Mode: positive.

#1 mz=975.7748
msms = [(59.0637,25),(193.0187,17),(195.0355,19),(577.5111,11),(780.6046,31,"C48H80N2O6+•"),(781.5437,19),(781.5886,24,"C48H79NO7+•"),(781.6273,126,"C49H83NO6+•"),(805.6254,227,"C51H83NO6+•"),(890.6016,62),(890.6470,12),(915.6058,16),(947.8176,38),(975.7718,999,"C61H103N2O7+ precursor")]
Assignment: Tentative composition C61H103N2O7+. This ion alone may not settle the call. (p = 0.84). RT = 9.6 min

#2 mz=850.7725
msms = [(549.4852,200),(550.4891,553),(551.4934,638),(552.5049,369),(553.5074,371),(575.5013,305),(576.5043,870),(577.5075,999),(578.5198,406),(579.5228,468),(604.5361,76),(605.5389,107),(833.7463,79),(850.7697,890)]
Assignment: Ion formula C53H102NO6+; adduct and structure open. Class: Glycerolipids. The selected precursor is its M+2 isotope peak. (p = 0.93). RT = 10.4 min

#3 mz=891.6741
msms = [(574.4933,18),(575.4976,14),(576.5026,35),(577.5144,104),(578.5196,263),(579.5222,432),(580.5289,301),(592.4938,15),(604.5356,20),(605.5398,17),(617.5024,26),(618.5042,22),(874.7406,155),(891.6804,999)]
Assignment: Tentative composition C55H96KO6+. This ion alone may not settle the call. RT = 10.0 min

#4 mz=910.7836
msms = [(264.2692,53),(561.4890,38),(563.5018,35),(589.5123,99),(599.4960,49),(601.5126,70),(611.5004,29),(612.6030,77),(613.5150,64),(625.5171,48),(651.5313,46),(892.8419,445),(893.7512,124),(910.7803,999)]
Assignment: Ion formula C58H104NO6+; adduct and structure open. RT = 10.3 min

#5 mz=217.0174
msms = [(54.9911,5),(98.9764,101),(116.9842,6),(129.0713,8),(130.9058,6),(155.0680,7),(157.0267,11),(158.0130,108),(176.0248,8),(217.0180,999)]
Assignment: Reads as iron adduct ion (FeC10H11NO+). (p = 0.55). RT = 11.1 min

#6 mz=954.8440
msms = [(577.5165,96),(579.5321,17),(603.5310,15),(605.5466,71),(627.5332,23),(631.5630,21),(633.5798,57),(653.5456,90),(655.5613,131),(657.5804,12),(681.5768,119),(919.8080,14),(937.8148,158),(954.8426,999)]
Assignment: Ion formula C61H112NO6+; adduct and structure open. A better scan would help confirm this. RT = 10.8 min

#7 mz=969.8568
msms = [(59.0629,34),(591.5339,22),(592.5255,19,"C41H68O2+•"),(600.4985,10,"C38H66NO4+"),(670.5814,31,"C43H76NO4+"),(672.5912,12,"C43H78NO4+"),(681.5770,11),(682.5861,12),(884.7723,110,"C56H102NO6+ loss of C5H11N"),(884.8126,9,"C57H106NO5+ loss of C4H7NO"),(909.7728,24,"C58H103NO6+•"),(911.7935,12,"C58H105NO6+•"),(952.8361,56,"C61H110NO6+ loss of NH3"),(969.8552,999,"C61H113N2O6+ precursor")]
Assignment: Tentative composition C61H113N2O6+. This ion alone may not settle the call. (p = 0.71). RT = 10.9 min

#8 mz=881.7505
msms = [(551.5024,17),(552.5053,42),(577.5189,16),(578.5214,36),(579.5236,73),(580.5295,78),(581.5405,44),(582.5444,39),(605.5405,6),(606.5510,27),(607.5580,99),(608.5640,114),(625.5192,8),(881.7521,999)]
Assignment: Ion formula C55H102NaO6+; adduct and structure open. This ion alone may not settle the call. RT = 10.9 min

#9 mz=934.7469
msms = [(337.2751,13),(339.2895,19,"C21H39O3+"),(589.4764,33),(599.5078,16),(613.4843,35,"C39H65O5+"),(615.5010,12),(621.4788,24),(623.5012,446,"C41H67O4+"),(625.5161,148,"C41H69O4+"),(647.4933,13),(647.5115,14),(649.5129,24),(917.7188,146,"C59H97O7+ loss of NH3"),(934.7443,999,"C59H100NO7+ precursor")]
Assignment: C59H100NO7+; most likely C59H96O7 as [M+NH4]+. No structure assigned. Class: Glycerolipids. (p = 0.89). RT = 9.6 min

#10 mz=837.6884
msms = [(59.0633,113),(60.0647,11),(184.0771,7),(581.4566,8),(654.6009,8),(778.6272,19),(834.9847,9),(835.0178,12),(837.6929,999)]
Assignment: Ion formula C52H94NaO6+; adduct and structure open. This ion alone may not settle the call. RT = 10.1 min

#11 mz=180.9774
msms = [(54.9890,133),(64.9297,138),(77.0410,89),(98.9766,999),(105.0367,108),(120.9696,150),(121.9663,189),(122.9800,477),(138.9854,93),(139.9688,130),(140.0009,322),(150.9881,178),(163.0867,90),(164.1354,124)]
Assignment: Reads as inorganic or metal-containing ion. (p = 0.80). RT = 11.1 min

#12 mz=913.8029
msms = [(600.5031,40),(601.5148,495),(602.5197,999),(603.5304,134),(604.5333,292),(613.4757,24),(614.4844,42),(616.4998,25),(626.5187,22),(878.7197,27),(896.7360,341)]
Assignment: Tentative composition C58H106NO6+. The selected precursor is its M+1 isotope peak. RT = 9.8 min

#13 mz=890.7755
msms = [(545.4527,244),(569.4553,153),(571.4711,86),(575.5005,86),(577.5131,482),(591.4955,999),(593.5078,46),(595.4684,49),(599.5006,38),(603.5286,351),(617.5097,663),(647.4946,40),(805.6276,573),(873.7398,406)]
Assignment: Ion formula C55H104NO7+; adduct and structure open. A better scan would help confirm this. RT = 9.6 min

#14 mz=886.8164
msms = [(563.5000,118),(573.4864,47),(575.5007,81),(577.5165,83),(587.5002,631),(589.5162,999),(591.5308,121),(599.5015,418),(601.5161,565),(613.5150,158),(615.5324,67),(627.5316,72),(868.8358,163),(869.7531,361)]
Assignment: Formula: undetermined. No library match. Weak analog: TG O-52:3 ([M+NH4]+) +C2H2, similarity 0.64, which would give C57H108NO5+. RT = 10.4 min

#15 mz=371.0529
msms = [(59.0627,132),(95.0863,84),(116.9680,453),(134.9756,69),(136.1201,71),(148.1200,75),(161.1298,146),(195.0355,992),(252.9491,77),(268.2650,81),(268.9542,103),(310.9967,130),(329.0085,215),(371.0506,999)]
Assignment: Precursor loses C3H6 to 329.0085. Fragments with one fitting formula: 95.0863 C7H11+. Formula: undetermined. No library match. RT = 11.1 min

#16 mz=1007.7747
msms = [(59.0638,59),(184.0754,18,"C12H10NO+"),(195.0347,39),(259.0657,47),(429.3701,81),(430.3738,36),(771.6417,130),(813.6019,28,"C53H81O6+ loss of C12H22N2"),(813.6759,46),(873.7018,19),(922.7191,48),(925.7257,20,"C61H97O6+ loss of C4H6N2"),(947.6570,18),(1007.7786,999,"C65H103N2O6+ precursor")]
Assignment: Tentative composition C65H103N2O6+. This ion alone may not settle the call. (p = 0.67). RT = 9.8 min

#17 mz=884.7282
msms = [(313.2717,15),(549.4850,33,"C35H65O4+"),(573.4834,306),(575.4999,621,"C37H67O4+"),(577.5164,33,"C37H69O4+"),(587.4663,19),(597.4797,29),(599.5016,30,"C39H67O4+"),(601.5130,27),(611.4647,36,"C39H63O5+"),(625.5176,70,"C41H69O4+"),(849.6899,21),(867.6980,179),(884.7318,999,"C55H98NO7+ precursor")]
Assignment: Tentative composition C55H98NO7+. RT = 9.6 min

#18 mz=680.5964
msms = [(161.1324,21),(243.2110,22),(295.2286,43,"C18H31O3+"),(369.3517,999,"C27H45+"),(495.2682,28),(551.3358,21),(607.3829,42),(663.4505,119),(663.5664,173),(680.5974,67,"C45H78NO3+ precursor")]
Assignment: [M+NH4]+ of C45H74O3; a weak lead is CCCc1oc(CCCCCCCCC(=O)OC2CCC3(C)C(=CCC4C3CCC3(C)C(C(C)CCCC(C)C)CCC43)C2)c(C)c1C or something close to it. Class: Steroids and steroid derivatives. (p = 0.53). RT = 10.1 min.
Ranked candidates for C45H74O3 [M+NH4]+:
  CCCCCc1oc(CCCCCCC(=O)OC2CCC3(C)C(=CCC4C3CCC3(C)C(C(C)CCCC(C)C)CCC43)C2)c(C)c1C: 14%
  CCCc1oc(CCCCCCCCC(=O)OC2CCC3(C)C(=CCC4C3CCC3(C)C(C(C)CCCC(C)C)CCC43)C2)c(C)c1C: 10%
  none of these: 76%

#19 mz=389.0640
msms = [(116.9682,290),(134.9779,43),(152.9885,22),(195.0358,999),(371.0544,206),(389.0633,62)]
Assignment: The ion at 195.0358 would be the monomer if this is a proton-bound dimer. Precursor loses H2O to 371.0544. Formula: undetermined. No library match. RT = 11.1 min

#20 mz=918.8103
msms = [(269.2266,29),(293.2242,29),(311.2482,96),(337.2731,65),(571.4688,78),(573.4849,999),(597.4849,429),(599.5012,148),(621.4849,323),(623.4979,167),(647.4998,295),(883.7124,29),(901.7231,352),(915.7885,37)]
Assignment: Tentative composition C57H108NO7+. RT = 9.9 min

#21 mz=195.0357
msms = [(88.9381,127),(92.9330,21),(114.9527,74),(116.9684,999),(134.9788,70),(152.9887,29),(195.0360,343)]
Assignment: Reads as inorganic or metal-containing ion. (p = 0.80). RT = 11.2 min

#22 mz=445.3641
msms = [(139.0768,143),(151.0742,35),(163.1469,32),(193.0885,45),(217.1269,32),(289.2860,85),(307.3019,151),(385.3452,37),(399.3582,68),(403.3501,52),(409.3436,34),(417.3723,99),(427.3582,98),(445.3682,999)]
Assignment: Tentative composition C29H49O3+. A better scan would help confirm this. RT = 9.6 min

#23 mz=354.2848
msms = [(59.0516,118),(87.0448,34,"C4H7O2+"),(89.0600,23,"C4H9O2+"),(100.1118,27),(103.0760,391,"C5H11O2+"),(107.9673,19),(119.0716,62),(163.1290,53),(175.1319,266,"C9H19O3+ loss of C8H21NO3"),(180.9901,22),(232.9879,25),(233.9874,19),(294.0024,21),(354.2855,999,"C17H40NO6+ precursor")]
Assignment: C17H40NO6+; most likely C17H36O6 as [M+NH4]+. No structure assigned. Class: Organooxygen compounds. (p = 0.83). RT = 11.2 min.
Ranked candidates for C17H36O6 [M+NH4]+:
  CCCCOCCOCCOCOCCOCCOCCCC: 39%
  none of these: 61%

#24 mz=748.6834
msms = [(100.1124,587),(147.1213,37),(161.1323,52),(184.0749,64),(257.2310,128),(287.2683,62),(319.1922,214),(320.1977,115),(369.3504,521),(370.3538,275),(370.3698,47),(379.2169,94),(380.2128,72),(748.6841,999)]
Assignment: Fragments with one fitting formula: 161.1323 C12H17+, 100.1124 C6H14N+. Formula: undetermined. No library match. RT = 10.8 min

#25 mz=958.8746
msms = [(573.4852,19,"C37H65O4+"),(575.5009,108,"C37H67O4+"),(577.5170,33,"C37H69O4+"),(601.5159,53,"C39H69O4+"),(603.5292,66),(605.5448,11),(631.5651,19,"C41H75O4+"),(657.5784,30,"C43H77O4+"),(659.5911,178),(661.6102,156,"C43H81O4+"),(685.6091,143,"C45H81O4+"),(687.6205,32,"C44H81NO4+•"),(941.8453,40),(958.8749,999,"C61H116NO6+ precursor")]
Assignment: Ion formula C61H116NO6+; adduct and structure open. Class: Glycerolipids. (p = 1.00). RT = 11.2 min

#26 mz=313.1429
msms = [(59.0634,59),(91.0550,901,"C7H7+"),(105.0301,40),(119.0060,28),(149.0239,999,"C8H5O3+ loss of C11H16O"),(159.1207,49),(205.0856,273,"C12H13O3+ loss of C7H8O"),(222.1127,38),(226.9886,26),(239.0621,40),(269.0284,42),(296.2236,67),(313.1436,239,"C19H21O4+ precursor")]
Assignment: Likely Benzyl butyl phthalate, CCCCOC(=O)c1ccccc1C(=O)OCc1ccccc1 or a close isomer (C19H20O4, [M+H]+). Class: Benzene and substituted derivatives. (p = 0.80). RT = 11.2 min.
Ranked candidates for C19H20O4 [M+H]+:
  Benzyl butyl phthalate, CCCCOC(=O)c1ccccc1C(=O)OCc1ccccc1: 44%
  none of these: 56%

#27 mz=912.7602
msms = [(339.2884,24),(575.5003,39,"C37H67O4+"),(577.5156,67,"C37H69O4+"),(599.4991,44),(601.5164,824,"C39H69O4+"),(603.5322,421,"C39H71O4+"),(613.4781,54),(615.4958,25),(625.5159,106,"C41H69O4+"),(877.7204,32),(895.7293,263),(912.7606,999,"C57H102NO7+ precursor")]
Assignment: Tentative composition C57H102NO7+. RT = 9.9 min

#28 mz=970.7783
msms = [(311.2336,7,"C20H32NaO+"),(337.2733,16),(621.4875,8),(623.4991,107),(624.5045,16),(625.5138,132,"C39H70NaO4+"),(647.4985,20,"C41H68NaO4+"),(649.5143,124,"C41H70NaO4+"),(651.5324,9),(671.4989,10,"C43H68NaO4+"),(673.5122,26,"C43H70NaO4+"),(697.5141,17,"C45H70NaO4+"),(953.7540,54,"C61H102NaO6+ loss of NH3"),(970.7789,999,"C61H105NNaO6+ precursor")]
Assignment: Tentative composition C61H105NNaO6+. This ion alone may not settle the call. (p = 0.71). RT = 10.1 min

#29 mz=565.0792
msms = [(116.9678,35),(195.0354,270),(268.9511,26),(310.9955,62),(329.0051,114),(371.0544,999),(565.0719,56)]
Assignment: Candidate ion formulas, none certain: C27H22N2O8PS+ (score 0.10, explains 100%). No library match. RT = 10.9 min

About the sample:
Source: Homo sapiens
Run details: material: fasted plasma; clinical group: healthy control; method: positive mode QTOF
Title: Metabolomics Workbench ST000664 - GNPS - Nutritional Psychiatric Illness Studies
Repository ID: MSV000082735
